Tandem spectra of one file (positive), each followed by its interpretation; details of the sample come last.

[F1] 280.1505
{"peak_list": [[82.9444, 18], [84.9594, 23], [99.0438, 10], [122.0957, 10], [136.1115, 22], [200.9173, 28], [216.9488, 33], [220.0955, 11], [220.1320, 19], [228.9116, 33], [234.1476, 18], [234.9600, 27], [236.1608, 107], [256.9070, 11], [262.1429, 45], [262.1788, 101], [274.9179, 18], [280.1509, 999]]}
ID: Losses from the precursor: CO2 to 236.1608. Small ions: 136.1115 C9H14N+, 122.0957 C8H12N+, 99.0438 C5H7O2+. Formula: undetermined. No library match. Retention time: 4.9 min.

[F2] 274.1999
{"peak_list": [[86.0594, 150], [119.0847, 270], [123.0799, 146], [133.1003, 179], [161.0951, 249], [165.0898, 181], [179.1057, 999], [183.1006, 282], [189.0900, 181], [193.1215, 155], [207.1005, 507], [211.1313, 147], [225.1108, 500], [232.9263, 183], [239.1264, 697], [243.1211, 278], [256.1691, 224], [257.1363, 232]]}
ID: Likely formula C14H24O4 ([M+NH4]+, ion C14H28NO4+). Retention time: 5.5 min.

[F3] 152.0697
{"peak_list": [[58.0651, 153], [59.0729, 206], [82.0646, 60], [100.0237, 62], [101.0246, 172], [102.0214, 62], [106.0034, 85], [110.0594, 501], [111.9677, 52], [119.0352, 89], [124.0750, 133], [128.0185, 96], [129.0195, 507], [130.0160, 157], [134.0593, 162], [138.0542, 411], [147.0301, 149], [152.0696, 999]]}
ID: Likely formula C8H9NO2 ([M+H]+, ion C8H10NO2+). Retention time: 3.8 min.
Chance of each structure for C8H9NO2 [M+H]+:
0.13 Acetaminophen, CC(=O)Nc1ccc(O)cc1
0.04 1,5,6,7-tetrahydrocyclopenta[b]pyridine-2,4-dione, O=C1CC(=O)C2=C(CCC2)N1
0.83 something else
Peak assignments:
82.0646 C5H8N+
110.0594 C6H8NO+
119.0352 C7H5NO+•
124.0750 C7H10NO+
134.0593 C8H8NO+
138.0542 C7H8NO2+
152.0696 C8H10NO2+ precursor

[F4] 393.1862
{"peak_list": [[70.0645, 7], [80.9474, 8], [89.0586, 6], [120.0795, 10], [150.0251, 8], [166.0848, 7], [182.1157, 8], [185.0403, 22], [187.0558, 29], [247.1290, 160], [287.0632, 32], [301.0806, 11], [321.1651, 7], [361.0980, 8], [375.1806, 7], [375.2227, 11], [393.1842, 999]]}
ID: Likely formula C19H30O7 ([M+Na]+, ion C19H30NaO7+). A better scan would help confirm this. Retention time: 5.0 min.
Peak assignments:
89.0586 C4H9O2+
185.0403 C6H10NaO5+
187.0558 C6H12NaO5+
247.1290 C13H20NaO3+
321.1651 C16H26NaO5+
393.1842 C19H30NaO7+ precursor

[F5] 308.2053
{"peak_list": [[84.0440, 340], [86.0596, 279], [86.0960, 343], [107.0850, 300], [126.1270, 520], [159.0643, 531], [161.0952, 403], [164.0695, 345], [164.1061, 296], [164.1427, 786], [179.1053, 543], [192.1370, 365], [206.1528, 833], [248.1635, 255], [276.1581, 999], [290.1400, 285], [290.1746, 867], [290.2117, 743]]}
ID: Ion formula probably C14H30NO6+. This ion alone may not settle the call. Retention time: 5.2 min.
Peak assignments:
84.0440 C4H6NO+
86.0596 C4H8NO+
86.0960 C5H12N+
107.0850 C8H11+
126.1270 C8H16N+
159.0643 C7H11O4+
161.0952 C11H13O+
164.0695 C9H10NO2+
164.1061 C10H14NO+
164.1427 C11H18N+
179.1053 C11H15O2+
192.1370 C12H18NO+
206.1528 C13H20NO+

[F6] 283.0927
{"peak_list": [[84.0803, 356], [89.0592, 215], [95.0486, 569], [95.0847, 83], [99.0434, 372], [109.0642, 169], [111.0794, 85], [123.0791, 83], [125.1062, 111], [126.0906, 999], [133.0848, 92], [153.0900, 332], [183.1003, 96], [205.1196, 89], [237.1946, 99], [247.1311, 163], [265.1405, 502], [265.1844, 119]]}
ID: Small ions: 133.0848 C6H13O3+, 126.0906 C7H12NO+, 125.1062 C7H13N2+, 111.0794 C7H11O+, 109.0642 C7H9O+, 99.0434 C5H7O2+, 95.0847 C7H11+, 95.0486 C6H7O+, 89.0592 C4H9O2+, 84.0803 C5H10N+. Formula: undetermined. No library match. Retention time: 4.1 min.

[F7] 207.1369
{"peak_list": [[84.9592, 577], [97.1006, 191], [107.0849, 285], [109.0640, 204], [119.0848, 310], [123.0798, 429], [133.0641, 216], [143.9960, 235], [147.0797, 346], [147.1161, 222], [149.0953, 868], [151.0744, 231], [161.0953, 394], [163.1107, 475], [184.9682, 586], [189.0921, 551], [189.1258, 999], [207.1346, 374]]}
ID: Losses from the precursor: H2O to 189.1258, C2H6O to 161.0953, C4H8 to 151.0744, C2H4O2 to 147.1161. Small ions: 163.1107 C11H15O+, 151.0744 C9H11O2+, 149.0953 C10H13O+, 147.1161 C11H15+, 123.0798 C8H11O+, 119.0848 C9H11+, 109.0640 C7H9O+, 107.0849 C8H11+, 97.1006 C7H13+. Formula: undetermined. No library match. Retention time: 3.9 min.

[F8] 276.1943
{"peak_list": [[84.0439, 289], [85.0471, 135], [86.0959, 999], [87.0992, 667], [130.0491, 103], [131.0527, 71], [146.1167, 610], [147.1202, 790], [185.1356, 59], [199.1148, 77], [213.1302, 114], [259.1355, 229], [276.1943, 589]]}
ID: Ion formula probably C17H26NO2+. This ion alone may not settle the call. Retention time: 3.7 min.

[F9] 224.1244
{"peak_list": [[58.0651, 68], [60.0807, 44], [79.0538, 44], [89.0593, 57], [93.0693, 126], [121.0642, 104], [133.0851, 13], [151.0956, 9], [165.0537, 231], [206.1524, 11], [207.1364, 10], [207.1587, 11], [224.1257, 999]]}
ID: Ion formula probably C10H19NNaO3+. This ion alone may not settle the call. Retention time: 5.3 min.
Peak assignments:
58.0651 C3H8N+
60.0807 C3H10N+
79.0538 C6H7+
89.0593 C4H9O2+
93.0693 C7H9+
121.0642 C8H9O+
133.0851 C6H13O3+
224.1257 C10H19NNaO3+ precursor

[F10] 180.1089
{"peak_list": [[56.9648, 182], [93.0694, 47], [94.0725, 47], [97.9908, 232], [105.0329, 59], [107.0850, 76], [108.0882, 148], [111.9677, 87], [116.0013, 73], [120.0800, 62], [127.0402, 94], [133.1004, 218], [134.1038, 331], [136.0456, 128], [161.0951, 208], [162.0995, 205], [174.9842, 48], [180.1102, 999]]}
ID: Losses from the precursor: H2O to 162.0995, CH2O2 to 134.1038. Formula: undetermined. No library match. Retention time: 4.6 min.

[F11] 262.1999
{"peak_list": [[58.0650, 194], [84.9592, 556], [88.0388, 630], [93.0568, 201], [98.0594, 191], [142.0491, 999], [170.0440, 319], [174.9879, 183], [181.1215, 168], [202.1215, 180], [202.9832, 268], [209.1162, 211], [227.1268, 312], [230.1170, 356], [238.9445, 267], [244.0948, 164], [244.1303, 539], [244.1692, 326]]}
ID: Ion formula probably C13H28NO4+. The call may need more than this one scan. Retention time: 3.8 min.

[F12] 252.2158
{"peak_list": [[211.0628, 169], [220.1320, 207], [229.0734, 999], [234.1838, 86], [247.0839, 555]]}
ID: Ion formula probably C12H30NO4+. This ion alone may not settle the call. Some main peaks are unassigned, so the spectrum may be mixed. Retention time: 5.1 min.

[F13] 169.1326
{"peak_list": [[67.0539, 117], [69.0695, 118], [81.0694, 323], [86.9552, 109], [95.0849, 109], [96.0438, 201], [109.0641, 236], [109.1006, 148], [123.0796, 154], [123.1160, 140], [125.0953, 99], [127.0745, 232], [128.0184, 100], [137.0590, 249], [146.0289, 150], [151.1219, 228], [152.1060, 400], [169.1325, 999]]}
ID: Likely formula C9H16N2O ([M+H]+, ion C9H17N2O+). Retention time: 3.9 min.
Peak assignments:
67.0539 C5H7+
69.0695 C5H9+
81.0694 C6H9+
95.0849 C7H11+
96.0438 C5H6NO+
109.0641 C7H9O+
109.1006 C8H13+
123.0796 C8H11O+
125.0953 C8H13O+
151.1219 C9H15N2+
152.1060 C9H14NO+
169.1325 C9H17N2O+ precursor

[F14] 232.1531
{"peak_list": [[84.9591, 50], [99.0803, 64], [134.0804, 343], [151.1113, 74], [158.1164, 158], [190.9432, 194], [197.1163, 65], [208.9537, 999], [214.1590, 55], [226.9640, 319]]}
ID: Ion formula probably C11H22NO4+. Retention time: 4.3 min.

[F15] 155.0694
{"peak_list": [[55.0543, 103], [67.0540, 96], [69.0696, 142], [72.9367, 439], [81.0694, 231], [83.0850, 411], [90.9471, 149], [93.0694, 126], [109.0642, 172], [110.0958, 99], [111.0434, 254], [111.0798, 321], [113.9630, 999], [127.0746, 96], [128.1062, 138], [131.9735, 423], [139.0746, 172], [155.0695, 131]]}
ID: Composition C8H11O3+; not identified further. Some main peaks are unassigned, so the spectrum may be mixed. Retention time: 4.3 min.

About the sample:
Source given for the study: environmental samples
Study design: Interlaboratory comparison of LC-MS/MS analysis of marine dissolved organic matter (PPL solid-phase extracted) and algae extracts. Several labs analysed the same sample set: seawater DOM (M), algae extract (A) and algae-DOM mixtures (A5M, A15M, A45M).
Run details: material: algae extract; extract: PPL solid-phase extraction; method: laboratory 30
Dataset: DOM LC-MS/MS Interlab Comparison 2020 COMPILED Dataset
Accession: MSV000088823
